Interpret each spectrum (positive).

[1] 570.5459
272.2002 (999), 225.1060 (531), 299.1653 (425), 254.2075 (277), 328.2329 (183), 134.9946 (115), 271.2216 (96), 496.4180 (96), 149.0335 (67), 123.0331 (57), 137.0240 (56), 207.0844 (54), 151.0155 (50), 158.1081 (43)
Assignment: Tentative composition C35H72NO4+. A better scan would help confirm this. Eluted at 22.6 min.

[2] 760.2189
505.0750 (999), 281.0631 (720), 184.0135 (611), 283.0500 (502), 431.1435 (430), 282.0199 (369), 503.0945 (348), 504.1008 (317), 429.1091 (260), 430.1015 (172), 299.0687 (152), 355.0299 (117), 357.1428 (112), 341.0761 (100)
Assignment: Reads as siloxane background ion. A better scan would help confirm this. Confidence 0.93. Eluted at 22.6 min.

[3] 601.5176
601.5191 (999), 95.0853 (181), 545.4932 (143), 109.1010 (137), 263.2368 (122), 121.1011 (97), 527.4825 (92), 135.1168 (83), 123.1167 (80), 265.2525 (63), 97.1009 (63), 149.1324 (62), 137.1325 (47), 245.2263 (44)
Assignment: Tentative composition C39H69O4+. Confidence 0.85. Eluted at 22.4 min.
Fragment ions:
- 95.0853 = C7H11+
- 97.1009 = C7H13+
- 109.1010 = C8H13+
- 121.1011 = C9H13+
- 123.1167 = C9H15+
- 135.1168 = C10H15+
- 137.1325 = C10H17+
- 149.1324 = C11H17+
- 245.2263 = C18H29+
- 263.2368 = C18H31O+
- 265.2525 = C18H33O+
- 527.4825 = C36H63O2+ (loss of C3H6O2)
- 545.4932 = C36H65O3+ (loss of C3H4O)
- 601.5191 = precursor

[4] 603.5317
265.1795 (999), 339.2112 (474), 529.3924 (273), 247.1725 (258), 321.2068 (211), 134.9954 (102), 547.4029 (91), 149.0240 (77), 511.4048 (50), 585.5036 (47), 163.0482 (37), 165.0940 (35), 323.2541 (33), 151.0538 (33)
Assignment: Ion C39H71O4+, likely [M+H-H2O]+ of C39H72O5; structure open. A better scan would help confirm this. Confidence 0.90. Eluted at 23.3 min.
Fragment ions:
- 149.0240 = C8H5O3+
- 265.1795 = C16H25O3+
- 321.2068 = C19H29O4+

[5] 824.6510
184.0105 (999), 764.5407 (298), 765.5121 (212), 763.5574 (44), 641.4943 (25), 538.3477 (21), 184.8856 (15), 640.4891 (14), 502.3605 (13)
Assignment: Tentative composition C48H91NO7P+. A better scan would help confirm this. Some main peaks are unassigned, so the spectrum may be mixed. Eluted at 22.9 min.

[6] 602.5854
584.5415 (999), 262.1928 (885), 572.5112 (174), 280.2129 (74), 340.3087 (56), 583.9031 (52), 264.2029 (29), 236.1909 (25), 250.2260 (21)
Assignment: Composition C40H76NO2+; not identified further. A better scan would help confirm this. Some main peaks are unassigned, so the spectrum may be mixed. Eluted at 23.7 min.

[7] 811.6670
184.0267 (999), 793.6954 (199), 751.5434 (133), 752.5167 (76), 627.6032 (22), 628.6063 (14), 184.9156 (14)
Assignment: Tentative composition C47H92N2O6P+. A better scan would help confirm this. Eluted at 22.4 min.

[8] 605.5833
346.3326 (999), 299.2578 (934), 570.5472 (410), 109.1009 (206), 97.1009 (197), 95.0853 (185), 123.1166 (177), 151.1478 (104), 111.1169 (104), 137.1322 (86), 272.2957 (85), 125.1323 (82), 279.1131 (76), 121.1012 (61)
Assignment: Mass differences fit H2O + NH3 to 570.5472. Low-mass fragments fit 151.1478 C11H19+, 137.1322 C10H17+, 125.1323 C9H17+, 123.1166 C9H15+, 121.1012 C9H13+, 111.1169 C8H15+, 109.1009 C8H13+, 97.1009 C7H13+, 95.0853 C7H11+. Eluted at 22.6 min.

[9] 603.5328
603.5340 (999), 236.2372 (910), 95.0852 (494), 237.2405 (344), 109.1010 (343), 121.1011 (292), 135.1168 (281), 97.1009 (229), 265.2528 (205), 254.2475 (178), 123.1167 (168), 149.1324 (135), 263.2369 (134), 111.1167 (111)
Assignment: Composition C39H71O4+; not identified further. Likely class: Glycerolipids. Confidence 0.94. Eluted at 23.4 min.
Fragment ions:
- 95.0852 = C7H11+
- 97.1009 = C7H13+
- 109.1010 = C8H13+
- 111.1167 = C8H15+
- 121.1011 = C9H13+
- 123.1167 = C9H15+
- 135.1168 = C10H15+
- 149.1324 = C11H17+
- 263.2369 = C18H31O+
- 265.2528 = C18H33O+
- 603.5340 = precursor

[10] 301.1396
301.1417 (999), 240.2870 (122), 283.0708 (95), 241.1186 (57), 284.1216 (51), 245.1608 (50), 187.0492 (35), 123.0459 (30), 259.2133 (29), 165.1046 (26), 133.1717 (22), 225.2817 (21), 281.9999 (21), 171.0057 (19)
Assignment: Composition C16H22NaO4+; not identified further. This ion alone may not settle the call. Eluted at 24.0 min.

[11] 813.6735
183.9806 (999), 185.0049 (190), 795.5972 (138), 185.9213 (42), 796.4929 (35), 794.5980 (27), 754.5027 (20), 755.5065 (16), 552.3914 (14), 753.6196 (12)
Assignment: Tentative composition C47H92N2O6P+. What was isolated is the M+2 isotope of that ion. Eluted at 22.4 min.

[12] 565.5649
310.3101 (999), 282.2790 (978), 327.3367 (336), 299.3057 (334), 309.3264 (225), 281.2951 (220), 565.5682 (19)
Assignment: Likely N-[2-(hexadecanoylamino)ethyl]octadecanamide, CCCCCCCCCCCCCCCCCC(=O)NCCNC(=O)CCCCCCCCCCCCCCC or a close isomer (C36H72N2O2, [M+H]+). Confidence 0.73. Eluted at 22.8 min.
Candidates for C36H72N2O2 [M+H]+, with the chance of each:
- N-[2-(hexadecanoylamino)ethyl]octadecanamide, CCCCCCCCCCCCCCCCCC(=O)NCCNC(=O)CCCCCCCCCCCCCCC (73%)
- something else (27%)
Fragment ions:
- 281.2951 = C18H37N2+
- 282.2790 = C18H36NO+
- 299.3057 = C18H39N2O+
- 309.3264 = C20H41N2+
- 310.3101 = C20H40NO+
- 327.3367 = C20H43N2O+
- 565.5682 = precursor

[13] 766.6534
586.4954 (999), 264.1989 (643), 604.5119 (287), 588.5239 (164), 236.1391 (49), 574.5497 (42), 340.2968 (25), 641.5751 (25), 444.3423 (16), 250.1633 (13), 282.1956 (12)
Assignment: Composition C46H88NO7+; not identified further. A better scan would help confirm this. Some main peaks are unassigned, so the spectrum may be mixed. Eluted at 23.5 min.

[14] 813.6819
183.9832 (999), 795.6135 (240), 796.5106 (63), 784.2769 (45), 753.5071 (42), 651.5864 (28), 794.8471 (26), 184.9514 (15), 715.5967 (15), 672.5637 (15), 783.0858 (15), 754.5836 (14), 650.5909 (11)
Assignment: Tentative composition C47H94N2O6P+. A better scan would help confirm this. Some main peaks are unassigned, so the spectrum may be mixed. Eluted at 23.9 min.

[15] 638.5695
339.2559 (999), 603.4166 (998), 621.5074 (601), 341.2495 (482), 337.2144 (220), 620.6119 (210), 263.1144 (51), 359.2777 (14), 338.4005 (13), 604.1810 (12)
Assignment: Tentative composition C39H76NO5+. Some main peaks are unassigned, so the spectrum may be mixed. Eluted at 23.4 min.

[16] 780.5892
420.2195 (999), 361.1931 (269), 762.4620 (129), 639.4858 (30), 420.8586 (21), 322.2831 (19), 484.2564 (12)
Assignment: Composition C45H83NO7P+; not identified further. Likely class: Glycerophospholipids. A better scan would help confirm this. Confidence 0.97. Eluted at 23.0 min.
Fragment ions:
- 361.1931 = C21H30O3P+

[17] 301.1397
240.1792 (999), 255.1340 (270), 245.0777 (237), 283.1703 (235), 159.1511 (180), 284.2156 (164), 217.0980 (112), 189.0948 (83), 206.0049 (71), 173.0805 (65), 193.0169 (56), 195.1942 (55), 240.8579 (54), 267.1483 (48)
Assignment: Tentative composition C16H22NaO4+. Eluted at 24.1 min.

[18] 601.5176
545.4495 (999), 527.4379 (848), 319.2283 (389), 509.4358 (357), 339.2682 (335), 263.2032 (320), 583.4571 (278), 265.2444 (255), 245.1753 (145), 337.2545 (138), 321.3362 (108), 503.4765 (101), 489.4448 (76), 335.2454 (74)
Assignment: Tentative composition C39H69O4+. Some main peaks are unassigned, so the spectrum may be mixed. Eluted at 22.4 min.

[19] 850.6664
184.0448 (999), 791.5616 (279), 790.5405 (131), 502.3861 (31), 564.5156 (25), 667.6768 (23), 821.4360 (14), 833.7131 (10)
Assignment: Tentative composition C50H93NO7P+. A better scan would help confirm this. Eluted at 23.0 min.

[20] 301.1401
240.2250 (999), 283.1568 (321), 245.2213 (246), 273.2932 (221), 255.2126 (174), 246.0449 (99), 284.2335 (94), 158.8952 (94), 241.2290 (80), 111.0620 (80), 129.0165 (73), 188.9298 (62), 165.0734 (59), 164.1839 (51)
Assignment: Composition C16H22NaO4+; not identified further. This ion alone may not settle the call. Eluted at 23.6 min.

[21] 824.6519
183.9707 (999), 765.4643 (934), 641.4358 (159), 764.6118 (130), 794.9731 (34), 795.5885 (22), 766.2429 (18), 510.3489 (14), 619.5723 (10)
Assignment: Tentative composition C48H91NO7P+. A better scan would help confirm this. Some main peaks are unassigned, so the spectrum may be mixed. Eluted at 22.7 min.

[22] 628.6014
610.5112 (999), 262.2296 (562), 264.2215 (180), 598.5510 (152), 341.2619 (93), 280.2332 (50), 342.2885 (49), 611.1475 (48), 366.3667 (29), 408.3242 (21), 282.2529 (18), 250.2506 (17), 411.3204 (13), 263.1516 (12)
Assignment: Composition C42H78NO2+; not identified further. A better scan would help confirm this. Some main peaks are unassigned, so the spectrum may be mixed. Eluted at 23.6 min.

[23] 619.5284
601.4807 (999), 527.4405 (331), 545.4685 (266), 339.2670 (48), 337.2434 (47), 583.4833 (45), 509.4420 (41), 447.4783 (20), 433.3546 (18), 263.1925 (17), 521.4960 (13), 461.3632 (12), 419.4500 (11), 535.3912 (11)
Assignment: Composition C39H71O5+; not identified further. A better scan would help confirm this. Some main peaks are unassigned, so the spectrum may be mixed. Eluted at 22.4 min.

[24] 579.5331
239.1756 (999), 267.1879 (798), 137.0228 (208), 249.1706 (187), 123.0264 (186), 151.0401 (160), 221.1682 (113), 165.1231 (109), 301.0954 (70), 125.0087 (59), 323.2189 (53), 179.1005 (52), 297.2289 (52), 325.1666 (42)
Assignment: Composition C37H71O4+; not identified further. A better scan would help confirm this. Eluted at 24.1 min.

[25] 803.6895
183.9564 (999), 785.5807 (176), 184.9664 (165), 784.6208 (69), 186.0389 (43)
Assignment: Tentative composition C46H94N2O6P+. What was isolated is the M+2 isotope of that ion. Eluted at 23.9 min.

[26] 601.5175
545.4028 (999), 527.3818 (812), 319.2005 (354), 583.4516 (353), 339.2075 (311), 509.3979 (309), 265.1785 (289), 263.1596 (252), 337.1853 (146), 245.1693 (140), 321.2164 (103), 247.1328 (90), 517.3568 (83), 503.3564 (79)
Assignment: Tentative composition C39H69O4+. A better scan would help confirm this. Some main peaks are unassigned, so the spectrum may be mixed. Eluted at 22.5 min.

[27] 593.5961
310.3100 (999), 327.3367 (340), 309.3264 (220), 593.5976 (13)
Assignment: Likely CCCCCCCCCCCCCCCCCC(=O)NCCNC(=O)CCCCCCCCCCCCCCCCC or a close isomer (C38H76N2O2, [M+H]+). Likely class: Fatty Acyls. Confidence 0.75. Eluted at 23.9 min.
Candidates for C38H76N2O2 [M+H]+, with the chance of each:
- CCCCCCCCCCCCCCCCCC(=O)NCCNC(=O)CCCCCCCCCCCCCCCCC (75%)
- something else (25%)
Fragment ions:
- 309.3264 = C20H41N2+
- 310.3100 = C20H40NO+
- 327.3367 = C20H43N2O+
- 593.5976 = precursor

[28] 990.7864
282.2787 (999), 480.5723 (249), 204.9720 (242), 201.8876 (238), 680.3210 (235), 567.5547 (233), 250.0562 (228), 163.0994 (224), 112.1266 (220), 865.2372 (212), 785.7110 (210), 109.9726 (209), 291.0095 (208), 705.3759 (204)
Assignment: Tentative composition C59H109NO8P+. Eluted at 23.9 min.

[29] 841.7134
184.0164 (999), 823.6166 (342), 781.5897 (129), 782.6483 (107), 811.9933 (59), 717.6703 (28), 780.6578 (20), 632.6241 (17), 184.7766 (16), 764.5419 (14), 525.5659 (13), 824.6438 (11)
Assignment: Probably SM 44:2;O2, C49H97N2O6P, as [M+H]+. A better scan would help confirm this. Confidence 0.84. Eluted at 24.1 min.
Fragment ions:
- 184.0164 = C7H7NO3P+

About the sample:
Organism or sample type: Homo sapiens
Acquired on: LTQ Velos ETD
Study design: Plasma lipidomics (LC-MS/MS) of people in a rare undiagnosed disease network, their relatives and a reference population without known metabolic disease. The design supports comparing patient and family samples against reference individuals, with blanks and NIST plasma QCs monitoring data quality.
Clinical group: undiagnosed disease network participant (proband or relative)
Method: LC-MS/MS lipidomics positive mode
Material: blood plasma
Title: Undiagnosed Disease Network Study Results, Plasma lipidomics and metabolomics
